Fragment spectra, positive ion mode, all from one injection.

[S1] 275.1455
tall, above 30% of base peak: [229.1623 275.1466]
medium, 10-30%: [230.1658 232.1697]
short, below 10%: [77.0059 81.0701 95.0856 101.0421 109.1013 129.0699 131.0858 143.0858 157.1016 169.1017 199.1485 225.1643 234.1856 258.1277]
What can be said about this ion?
By mass alone: 169.1017 C13H13+, 157.1016 C12H13+, 143.0858 C11H11+, 131.0858 C10H11+, 129.0699 C10H9+, 109.1013 C8H13+, 95.0856 C7H11+, 81.0701 C6H9+. No confident formula. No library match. tR 3.6 min.

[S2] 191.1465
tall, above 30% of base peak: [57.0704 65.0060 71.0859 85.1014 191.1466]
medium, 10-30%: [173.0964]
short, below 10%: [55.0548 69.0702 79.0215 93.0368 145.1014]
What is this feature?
C10H23OS+; most likely C10H22OS as [M+H]+. No structure assigned. Estimated probability 0.83. tR 3.6 min.
Fragment ions: 57.0704: C4H9+ loss of C6H14OS; 65.0060: CH5OS+ loss of C9H18; 71.0859: C5H11+ loss of C5H12OS; 79.0215: C2H7OS+ loss of C8H16; 85.1014: C6H13+ loss of C4H10OS; 191.1466: C10H23OS+ precursor

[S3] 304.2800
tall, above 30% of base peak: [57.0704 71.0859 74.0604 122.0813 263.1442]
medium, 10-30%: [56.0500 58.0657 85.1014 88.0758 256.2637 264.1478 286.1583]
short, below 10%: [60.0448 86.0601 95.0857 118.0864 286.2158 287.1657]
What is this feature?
By mass alone: 88.0758 C4H10NO+, 86.0601 C4H8NO+, 85.1014 C6H13+, 74.0604 C3H8NO+, 71.0859 C5H11+, 58.0657 C3H8N+, 57.0704 C4H9+, 56.0500 C3H6N+. No confident formula. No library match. tR 3.6 min.

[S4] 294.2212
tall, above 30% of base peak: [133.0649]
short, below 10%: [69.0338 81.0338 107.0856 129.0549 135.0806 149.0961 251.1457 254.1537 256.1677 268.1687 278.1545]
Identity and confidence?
Candidate ion formulas, none certain: C13H32N3O2S+ (70% of fragment height). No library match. tR 3.6 min.

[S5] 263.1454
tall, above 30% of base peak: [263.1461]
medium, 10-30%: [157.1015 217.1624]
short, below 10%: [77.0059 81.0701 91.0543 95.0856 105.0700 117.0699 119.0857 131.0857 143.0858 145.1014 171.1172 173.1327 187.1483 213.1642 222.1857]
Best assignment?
By mass alone: 173.1327 C13H17+, 171.1172 C13H15+, 157.1015 C12H13+, 145.1014 C11H13+, 143.0858 C11H11+, 131.0857 C10H11+, 119.0857 C9H11+, 117.0699 C9H9+, 105.0700 C8H9+, 95.0856 C7H11+, 91.0543 C7H7+, 81.0701 C6H9+. Commonly read as 91.0543 (benzyl or tropylium), though other structures fit. No confident formula. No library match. tR 3.6 min.

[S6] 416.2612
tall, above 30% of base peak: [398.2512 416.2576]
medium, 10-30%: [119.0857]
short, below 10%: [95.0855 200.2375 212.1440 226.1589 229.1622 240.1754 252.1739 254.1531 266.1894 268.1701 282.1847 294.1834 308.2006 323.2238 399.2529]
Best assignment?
Losses from the precursor: H2O to 398.2512. Candidate ion formulas, none certain: C25H38NO2S+ (87% of fragment height). Assuming C25H38NO2S+: fragment formulas: 398.2512 C25H36NOS+, 308.2006 C21H26NO+, 282.1847 C19H24NO+, 268.1701 C18H22NO+, 266.1894 C19H24N+, 254.1531 C17H20NO+, 252.1739 C18H22N+, 240.1754 C17H22N+, 229.1622 C13H25OS+, 226.1589 C16H20N+, 212.1440 C15H18N+, 200.2375 C13H30N+, 119.0857 C9H11+, 95.0855 C7H11+. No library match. tR 3.6 min.

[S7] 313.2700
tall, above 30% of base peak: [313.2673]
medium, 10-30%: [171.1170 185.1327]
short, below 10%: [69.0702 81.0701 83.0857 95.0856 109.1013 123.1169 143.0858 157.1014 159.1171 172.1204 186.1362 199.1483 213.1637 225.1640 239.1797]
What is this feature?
By mass alone: 109.1013 C8H13+, 95.0856 C7H11+, 83.0857 C6H11+, 81.0701 C6H9+, 69.0702 C5H9+. No confident formula. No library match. tR 3.6 min.

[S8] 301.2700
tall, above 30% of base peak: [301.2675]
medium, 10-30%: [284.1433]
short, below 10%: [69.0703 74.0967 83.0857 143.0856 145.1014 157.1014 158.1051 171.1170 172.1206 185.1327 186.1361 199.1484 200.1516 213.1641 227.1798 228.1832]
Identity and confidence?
By mass alone: 83.0857 C6H11+, 74.0967 C4H12N+, 69.0703 C5H9+. No confident formula. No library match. tR 3.6 min.

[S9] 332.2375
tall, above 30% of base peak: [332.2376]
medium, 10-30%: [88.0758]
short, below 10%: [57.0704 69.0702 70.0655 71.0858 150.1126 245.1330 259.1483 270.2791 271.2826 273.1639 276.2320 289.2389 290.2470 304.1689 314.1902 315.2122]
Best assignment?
Best ion formula, uncertain: C24H30N+. Another ion of the same compound would help confirm this. tR 3.6 min.

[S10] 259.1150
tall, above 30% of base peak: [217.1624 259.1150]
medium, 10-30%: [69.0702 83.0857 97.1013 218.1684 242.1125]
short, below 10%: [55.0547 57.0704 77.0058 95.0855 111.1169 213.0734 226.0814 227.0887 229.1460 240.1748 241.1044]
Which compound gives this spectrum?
Best ion formula, uncertain: C10H20NaO6+. Another ion of the same compound would help confirm this. tR 3.7 min.

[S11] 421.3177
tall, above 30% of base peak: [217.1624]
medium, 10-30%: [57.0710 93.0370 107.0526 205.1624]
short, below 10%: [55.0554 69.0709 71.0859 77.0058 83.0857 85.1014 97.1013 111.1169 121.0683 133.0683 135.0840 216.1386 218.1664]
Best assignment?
By mass alone: 111.1169 C8H15+, 97.1013 C7H13+, 85.1014 C6H13+, 83.0857 C6H11+, 71.0859 C5H11+, 69.0709 C5H9+, 57.0710 C4H9+. No confident formula. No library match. tR 3.6 min.

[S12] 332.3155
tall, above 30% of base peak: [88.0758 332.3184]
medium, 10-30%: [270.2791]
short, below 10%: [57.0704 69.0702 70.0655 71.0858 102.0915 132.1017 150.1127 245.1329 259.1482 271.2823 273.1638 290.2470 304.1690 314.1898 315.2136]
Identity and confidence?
Best ion formula, uncertain: C19H42NO3+. Estimated probability 0.75. tR 3.6 min.
Fragment ions: 57.0704: C4H9+; 69.0702: C5H9+; 70.0655: C4H8N+; 71.0858: C5H11+; 88.0758: C4H10NO+; 102.0915: C5H12NO+; 132.1017: C6H14NO2+; 150.1127: C6H16NO3+ loss of C13H26; 270.2791: C17H36NO+ loss of C2H6O2; 332.3184: C19H42NO3+ precursor

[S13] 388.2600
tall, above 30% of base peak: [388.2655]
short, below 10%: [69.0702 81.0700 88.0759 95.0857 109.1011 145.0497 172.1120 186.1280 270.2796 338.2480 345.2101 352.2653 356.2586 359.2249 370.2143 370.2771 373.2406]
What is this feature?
By mass alone: 172.1120 C12H14N+, 109.1011 C8H13+, 95.0857 C7H11+, 88.0759 C4H10NO+, 81.0700 C6H9+, 69.0702 C5H9+. No confident formula. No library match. tR 3.6 min.

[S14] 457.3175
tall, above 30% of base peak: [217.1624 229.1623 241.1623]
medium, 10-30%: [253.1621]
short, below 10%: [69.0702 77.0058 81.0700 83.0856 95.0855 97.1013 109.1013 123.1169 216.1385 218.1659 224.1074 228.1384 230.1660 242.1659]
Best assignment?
Best ion formula, uncertain: C26H49O2S2+. Another ion of the same compound would help confirm this. Estimated probability 0.61. tR 3.6 min.
Fragment ions: 81.0700: C6H9+; 83.0856: C6H11+; 95.0855: C7H11+; 97.1013: C7H13+; 109.1013: C8H13+; 123.1169: C9H15+; 217.1624: C12H25OS+; 229.1623: C13H25OS+; 241.1623: C14H25OS+; 253.1621: C15H25OS+

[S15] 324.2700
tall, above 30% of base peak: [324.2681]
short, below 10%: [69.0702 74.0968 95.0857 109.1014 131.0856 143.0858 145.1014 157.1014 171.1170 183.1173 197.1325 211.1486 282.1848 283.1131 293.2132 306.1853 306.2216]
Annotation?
By mass alone: 171.1170 C13H15+, 157.1014 C12H13+, 145.1014 C11H13+, 143.0858 C11H11+, 131.0856 C10H11+, 109.1014 C8H13+, 95.0857 C7H11+, 74.0968 C4H12N+, 69.0702 C5H9+. No confident formula. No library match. tR 3.6 min.

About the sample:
Source given for the study: environmental samples
Mass spectrometer: Q Exactive
Preparation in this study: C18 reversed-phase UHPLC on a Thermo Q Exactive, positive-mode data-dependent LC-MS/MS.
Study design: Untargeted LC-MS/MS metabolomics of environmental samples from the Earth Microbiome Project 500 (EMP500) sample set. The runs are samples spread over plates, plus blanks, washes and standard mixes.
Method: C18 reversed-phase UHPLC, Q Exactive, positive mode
Title: EMP 500 Metabolomics
